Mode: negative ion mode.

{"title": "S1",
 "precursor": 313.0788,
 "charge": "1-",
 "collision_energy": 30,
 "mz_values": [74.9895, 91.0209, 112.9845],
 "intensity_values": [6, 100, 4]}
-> Tentative formulas, best first: C12H17N4O2S2-, score 0.14. Eluted at 12.3 min.

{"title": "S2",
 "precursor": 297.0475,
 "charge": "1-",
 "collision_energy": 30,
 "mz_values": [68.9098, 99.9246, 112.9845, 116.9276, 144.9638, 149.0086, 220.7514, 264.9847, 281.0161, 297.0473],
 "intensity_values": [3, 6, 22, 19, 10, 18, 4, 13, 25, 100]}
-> Likely inorganic or metal-containing ion. (p = 0.80). Eluted at 12.3 min.

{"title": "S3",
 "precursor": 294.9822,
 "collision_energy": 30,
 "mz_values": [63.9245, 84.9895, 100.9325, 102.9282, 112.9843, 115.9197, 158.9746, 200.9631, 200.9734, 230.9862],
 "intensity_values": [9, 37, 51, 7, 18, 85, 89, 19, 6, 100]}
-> Likely inorganic or metal-containing ion. (p = 0.80) The spectrum may be mixed. Eluted at 12.4 min.

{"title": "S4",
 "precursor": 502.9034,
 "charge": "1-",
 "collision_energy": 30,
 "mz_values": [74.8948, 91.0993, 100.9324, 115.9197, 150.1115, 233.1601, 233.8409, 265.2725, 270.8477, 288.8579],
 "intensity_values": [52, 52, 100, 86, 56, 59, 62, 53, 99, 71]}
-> Likely inorganic or metal-containing ion. (p = 0.65). Eluted at 12.4 min.

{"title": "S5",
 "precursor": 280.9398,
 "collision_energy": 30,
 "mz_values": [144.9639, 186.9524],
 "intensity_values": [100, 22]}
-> Likely inorganic or metal-containing ion. (p = 0.80). Eluted at 12.3 min.

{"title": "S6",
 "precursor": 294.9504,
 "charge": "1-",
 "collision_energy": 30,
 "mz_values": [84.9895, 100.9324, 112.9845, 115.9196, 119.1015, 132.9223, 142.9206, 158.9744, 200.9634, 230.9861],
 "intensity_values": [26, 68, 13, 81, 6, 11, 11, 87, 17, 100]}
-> Likely inorganic or metal-containing ion. (p = 0.80). Eluted at 12.4 min.

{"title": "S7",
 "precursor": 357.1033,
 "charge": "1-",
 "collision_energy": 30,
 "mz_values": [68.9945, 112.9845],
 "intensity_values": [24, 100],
 "annotation": ["", "C2H2NaO4-"]}
-> Ion formula probably C11H18N4NaO8-. This ion alone may not settle the call. (p = 0.50). Eluted at 12.5 min.

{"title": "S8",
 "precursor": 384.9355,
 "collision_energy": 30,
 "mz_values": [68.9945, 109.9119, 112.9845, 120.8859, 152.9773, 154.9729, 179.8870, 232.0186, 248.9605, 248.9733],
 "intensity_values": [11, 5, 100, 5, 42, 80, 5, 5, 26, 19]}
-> Likely inorganic or metal-containing ion. (p = 0.80). Eluted at 12.4 min.

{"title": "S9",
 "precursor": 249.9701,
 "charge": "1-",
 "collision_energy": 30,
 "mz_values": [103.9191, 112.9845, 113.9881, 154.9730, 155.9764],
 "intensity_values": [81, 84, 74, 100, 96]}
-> Likely inorganic or metal-containing ion. (p = 0.80) The spectrum may be mixed. Eluted at 12.4 min.

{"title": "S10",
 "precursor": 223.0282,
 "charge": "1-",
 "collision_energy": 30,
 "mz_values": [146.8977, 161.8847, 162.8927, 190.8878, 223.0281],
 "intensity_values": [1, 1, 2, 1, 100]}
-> Likely inorganic or metal-containing ion. (p = 0.80). Eluted at 12.3 min.

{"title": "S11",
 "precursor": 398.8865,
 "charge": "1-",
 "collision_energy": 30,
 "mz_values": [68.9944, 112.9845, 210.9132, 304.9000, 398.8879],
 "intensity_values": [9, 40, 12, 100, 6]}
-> Likely inorganic or metal-containing ion. (p = 0.65). Eluted at 12.3 min.

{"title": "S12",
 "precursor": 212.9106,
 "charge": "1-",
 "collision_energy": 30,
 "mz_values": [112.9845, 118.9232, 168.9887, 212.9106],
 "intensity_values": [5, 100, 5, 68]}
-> Likely inorganic or metal-containing ion. (p = 0.80). Eluted at 12.5 min.

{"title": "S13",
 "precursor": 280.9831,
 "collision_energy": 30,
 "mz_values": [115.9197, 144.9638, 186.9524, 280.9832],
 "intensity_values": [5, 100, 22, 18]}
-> Likely inorganic or metal-containing ion. (p = 0.80) The spectrum may be mixed. Eluted at 12.4 min.

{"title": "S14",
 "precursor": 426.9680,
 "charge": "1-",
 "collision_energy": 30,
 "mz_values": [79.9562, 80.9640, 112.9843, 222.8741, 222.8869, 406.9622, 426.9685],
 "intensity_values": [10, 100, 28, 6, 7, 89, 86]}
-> Likely inorganic or metal-containing ion. (p = 0.80). Eluted at 12.3 min.

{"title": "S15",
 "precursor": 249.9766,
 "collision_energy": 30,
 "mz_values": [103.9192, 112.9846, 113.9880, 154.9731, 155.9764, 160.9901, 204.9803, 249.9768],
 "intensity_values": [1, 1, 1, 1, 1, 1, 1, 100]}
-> Likely inorganic or metal-containing ion. (p = 0.80). Eluted at 12.4 min.

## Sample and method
Acquired on: Thermo Q Exactive HF-X Orbitrap
Study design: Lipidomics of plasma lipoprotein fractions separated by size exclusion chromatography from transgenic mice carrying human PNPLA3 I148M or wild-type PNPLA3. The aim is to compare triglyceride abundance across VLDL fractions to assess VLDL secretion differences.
Method: reversed phase C30, polarity switching
Run type: pooled QC
Sample metadata: sample source: Plasma VLDL Fraction; chromatography: Reversed phase; Thermo Accucore C30 (150 x 2.1 mm, 2.6 µm); material: Blood (plasma)
Study: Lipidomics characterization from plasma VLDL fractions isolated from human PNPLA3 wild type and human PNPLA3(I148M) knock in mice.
